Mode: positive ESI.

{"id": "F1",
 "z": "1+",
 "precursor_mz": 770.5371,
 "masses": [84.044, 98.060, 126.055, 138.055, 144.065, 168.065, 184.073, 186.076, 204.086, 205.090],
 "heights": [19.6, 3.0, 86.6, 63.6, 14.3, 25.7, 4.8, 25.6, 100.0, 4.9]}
Low-mass fragments fit 168.065 C8H10NO3+, 144.065 C6H10NO3+, 138.055 C7H8NO2+, 126.055 C6H8NO2+, 84.044 C4H6NO+. Observed at 8.1 min.

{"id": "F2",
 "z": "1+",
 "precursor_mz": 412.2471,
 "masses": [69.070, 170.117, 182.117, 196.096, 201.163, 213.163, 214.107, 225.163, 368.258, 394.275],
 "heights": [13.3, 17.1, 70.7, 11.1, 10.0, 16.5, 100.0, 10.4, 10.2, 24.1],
 "annotation": ["C5H9+", "C9H16NO2+", "C10H16NO2+", "C10H14NO3+", "C15H21+", "C16H21+", "C10H16NO4+", "C17H21+", "C24H34NO2+ (CO2 lost)", ""]}
Tentative composition C25H34NO4+. Observed at 8.1 min.

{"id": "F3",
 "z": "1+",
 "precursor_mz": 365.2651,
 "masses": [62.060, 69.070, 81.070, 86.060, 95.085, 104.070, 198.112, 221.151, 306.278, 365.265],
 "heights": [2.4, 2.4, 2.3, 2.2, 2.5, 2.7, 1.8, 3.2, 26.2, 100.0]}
Low-mass fragments fit 104.070 C4H10NO2+, 95.085 C7H11+, 86.060 C4H8NO+, 81.070 C6H9+, 69.070 C5H9+, 62.060 C2H8NO+. Observed at 8.1 min.

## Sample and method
Organism or sample type: Alternaria
Instrument: Q Exactive
Study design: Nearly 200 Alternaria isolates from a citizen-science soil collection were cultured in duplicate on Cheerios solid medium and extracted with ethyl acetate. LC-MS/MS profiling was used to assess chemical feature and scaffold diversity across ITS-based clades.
Sample metadata: method: C18 reverse phase, positive ESI, Q Exactive; material: fungal culture extract; extract: ethyl acetate; time: 3 weeks
Dataset: Chemical and Genetic Fungal Diversity
Keywords: LCMS, ALTERNARIA
